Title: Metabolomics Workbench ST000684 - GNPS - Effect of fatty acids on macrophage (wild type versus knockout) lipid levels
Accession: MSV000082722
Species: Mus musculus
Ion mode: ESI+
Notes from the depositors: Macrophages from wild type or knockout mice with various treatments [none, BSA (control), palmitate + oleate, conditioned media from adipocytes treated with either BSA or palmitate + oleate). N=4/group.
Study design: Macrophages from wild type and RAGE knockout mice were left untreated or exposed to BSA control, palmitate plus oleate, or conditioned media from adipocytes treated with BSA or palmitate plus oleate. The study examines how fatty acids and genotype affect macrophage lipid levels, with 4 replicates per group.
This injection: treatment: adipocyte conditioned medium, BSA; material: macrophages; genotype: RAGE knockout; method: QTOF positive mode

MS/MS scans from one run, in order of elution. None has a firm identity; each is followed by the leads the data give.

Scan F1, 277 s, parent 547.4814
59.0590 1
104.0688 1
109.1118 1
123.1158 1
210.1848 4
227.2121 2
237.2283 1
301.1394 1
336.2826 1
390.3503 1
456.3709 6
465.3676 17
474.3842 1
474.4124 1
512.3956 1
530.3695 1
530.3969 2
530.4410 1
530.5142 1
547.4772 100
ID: Tentative composition C32H64N2NaO3+. Another ion of the same compound would help confirm this.

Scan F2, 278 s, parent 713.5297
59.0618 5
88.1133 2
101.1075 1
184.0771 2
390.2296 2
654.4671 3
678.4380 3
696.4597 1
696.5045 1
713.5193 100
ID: Mass differences fit NH3 to 696.5045. Fragments with one fitting formula: 101.1075 C5H13N2+. Formula: undetermined. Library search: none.

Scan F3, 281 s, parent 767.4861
120.9665 1
311.2547 3 C17H36NaO3+
337.2753 4 C21H37O3+
359.2521 1
377.2679 1
413.2635 1
431.2164 14
439.2092 1
457.2343 12
608.4693 1
626.5066 3
626.5262 1
749.4726 1 C40H71NaO9P+ (H2O lost)
749.5405 1
750.5420 1
767.4833 100 C40H73NaO10P+ precursor
ID: Tentative composition C40H73NaO10P+.

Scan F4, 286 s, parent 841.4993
184.0722 3 C9H12O4+•
337.2727 2
361.2689 1 C21H38NaO3+
383.2535 1
385.2792 1
407.2583 3
439.2170 1
457.2355 8
481.2262 3
481.2487 1
487.1960 1
505.2323 15
517.4582 1
517.4886 1
656.5776 1
700.5248 1
782.4922 1
783.5783 1
823.4890 1 C46H73NaO9P+ (H2O lost)
823.6478 1
838.8572 1
841.5024 100 C46H75NaO10P+ precursor
ID: Tentative composition C46H75NaO10P+.

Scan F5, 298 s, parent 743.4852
120.9657 1
311.2584 3 C19H35O3+
313.2720 3 C19H37O3+
339.2895 1 C21H39O3+
405.2030 1
431.2171 11
433.2299 11 C19H39NaO7P+
459.2466 1 C21H41NaO7P+
602.5189 1
628.5309 1
725.5247 1
743.4823 100 C38H73NaO10P+ precursor
ID: Tentative composition C38H73NaO10P+. A better scan would help confirm this.

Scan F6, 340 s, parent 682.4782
119.0858 1
123.1167 1
131.0875 1
135.1158 2 C10H15+
203.1776 2
224.2344 3
237.2165 1
264.2689 2 C18H34N+
269.2260 3 C20H29+
322.2134 17 C15H33NO4P+
361.2749 39 C23H37O3+
441.2376 1
484.2672 2
484.2925 2
504.5159 1
523.4470 1
541.4592 14 C36H61O3+
664.4766 1
665.4608 1
682.4818 100 C38H69NO7P+ precursor
ID: Tentative composition C38H69NO7P+.

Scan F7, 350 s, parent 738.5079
311.2586 10 C19H35O3+
553.5085 3
597.4875 100 C39H65O4+
738.5069 62 C41H73NO8P+ precursor
ID: Tentative composition C41H73NO8P+.

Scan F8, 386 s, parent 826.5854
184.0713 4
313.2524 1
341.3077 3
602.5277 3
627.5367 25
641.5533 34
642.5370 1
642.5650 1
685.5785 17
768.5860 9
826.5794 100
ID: A weak lead: PS O-40:5, C46H82NO9P, [M+H]+. The selected precursor is its M+2 isotope peak.

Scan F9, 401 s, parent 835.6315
184.0728 100 C5H15NO4P+
185.0761 11
651.5357 4
ID: Likely formula C48H84NO7P ([M+NH4]+, ion C48H88N2O7P+).

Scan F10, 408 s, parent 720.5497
86.0981 3
125.0002 7 C2H6O4P+
184.0731 89 C5H15NO4P+
185.0742 2
482.3605 5 C24H53NO6P+
577.5192 11 C37H69O4+
578.5228 16
579.5257 100
718.2896 8
ID: Tentative composition C39H79NO8P+. A better scan would help confirm this.

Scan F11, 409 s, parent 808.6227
184.0731 18 C5H15NO4P+
623.5048 1
625.5155 2
653.5456 1
667.5611 1
720.5905 1
721.5943 3
749.5120 2
750.5915 1
808.6176 100 C47H87NO7P+ precursor
ID: Tentative composition C47H87NO7P+. Class: Glycerophospholipids.

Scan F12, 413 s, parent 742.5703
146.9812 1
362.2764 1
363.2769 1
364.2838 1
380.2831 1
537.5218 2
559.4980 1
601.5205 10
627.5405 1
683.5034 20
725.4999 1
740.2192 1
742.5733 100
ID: Tentative composition C40H82NNaO7P+.

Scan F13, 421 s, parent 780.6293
184.0721 10
250.2630 4
262.2530 12 C18H32N+
264.2677 11
364.2953 7
389.3018 10 C23H42NaO3+
390.3066 5
391.3207 4
492.3699 4
582.5624 19
598.5522 4
600.5690 48 C38H75NNaO2+
605.5409 4
618.5800 7 C38H77NNaO3+
637.5510 4
639.5376 79 C42H71O4+
721.5871 4
722.5513 14 C40H77NNaO8+ (C4H10 lost)
738.5071 3
745.6535 4
762.6265 100 C44H85NNaO7+ (H2O lost)
778.1100 4
ID: Tentative composition C44H87NNaO8+.

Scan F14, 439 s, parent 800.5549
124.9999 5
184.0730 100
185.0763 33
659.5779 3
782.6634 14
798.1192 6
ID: Tentative composition C45H80NNaO7P+. Another ion of the same compound would help confirm this.

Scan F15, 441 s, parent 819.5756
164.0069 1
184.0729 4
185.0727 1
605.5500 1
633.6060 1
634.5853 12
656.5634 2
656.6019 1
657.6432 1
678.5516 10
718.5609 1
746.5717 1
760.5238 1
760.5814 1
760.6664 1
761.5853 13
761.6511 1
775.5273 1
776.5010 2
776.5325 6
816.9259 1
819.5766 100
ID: Tentative composition C45H82NNaO8P+. The selected precursor is its M+1 isotope peak.

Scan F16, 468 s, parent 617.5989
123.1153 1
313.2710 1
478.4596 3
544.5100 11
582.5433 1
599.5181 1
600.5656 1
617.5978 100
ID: Candidate ion formulas, none certain: C40H77N2O2+ 0.47. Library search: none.

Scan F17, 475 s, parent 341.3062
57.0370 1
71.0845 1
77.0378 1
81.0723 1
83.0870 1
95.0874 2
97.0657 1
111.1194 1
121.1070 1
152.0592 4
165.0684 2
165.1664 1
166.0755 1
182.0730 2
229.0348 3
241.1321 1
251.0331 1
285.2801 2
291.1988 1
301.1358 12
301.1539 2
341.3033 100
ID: Fragments with one fitting formula: 97.0657 C6H9O+, 71.0845 C5H11+. Formula: undetermined. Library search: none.

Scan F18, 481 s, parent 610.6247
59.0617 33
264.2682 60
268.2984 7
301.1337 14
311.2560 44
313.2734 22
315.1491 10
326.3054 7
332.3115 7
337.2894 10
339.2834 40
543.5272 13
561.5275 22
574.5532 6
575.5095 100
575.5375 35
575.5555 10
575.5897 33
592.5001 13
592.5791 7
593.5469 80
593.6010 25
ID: Tentative composition C38H80N3O2+. Another ion of the same compound would help confirm this.

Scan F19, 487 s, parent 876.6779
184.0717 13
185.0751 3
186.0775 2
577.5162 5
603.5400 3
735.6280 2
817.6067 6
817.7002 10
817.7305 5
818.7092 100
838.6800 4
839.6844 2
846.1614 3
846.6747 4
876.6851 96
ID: Tentative composition C52H95NO7P+. Another ion of the same compound would help confirm this.

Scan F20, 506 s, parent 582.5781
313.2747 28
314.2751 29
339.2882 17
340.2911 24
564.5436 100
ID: Candidate ion formulas, none certain: C37H76NO3+ 0.19. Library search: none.

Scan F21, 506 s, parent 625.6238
264.2680 11 C18H34N+
265.2710 21
266.2747 15
267.2754 3
283.2814 3
284.2833 2
339.2880 15 C21H39O3+
340.2925 15
589.6022 9 C39H77N2O+ (2 H2O lost)
590.5594 43
605.6075 7
606.6027 2
607.6120 100 C39H79N2O2+ (H2O lost)
608.5669 26
ID: A weak lead: Cer 39:1;O2, C39H77NO3, [M+NH4]+.

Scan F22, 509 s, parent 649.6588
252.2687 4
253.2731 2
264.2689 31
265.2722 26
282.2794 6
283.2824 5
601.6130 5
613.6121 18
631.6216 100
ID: Candidate ion formulas, none certain: C42H85N2O2+ 0.18. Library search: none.
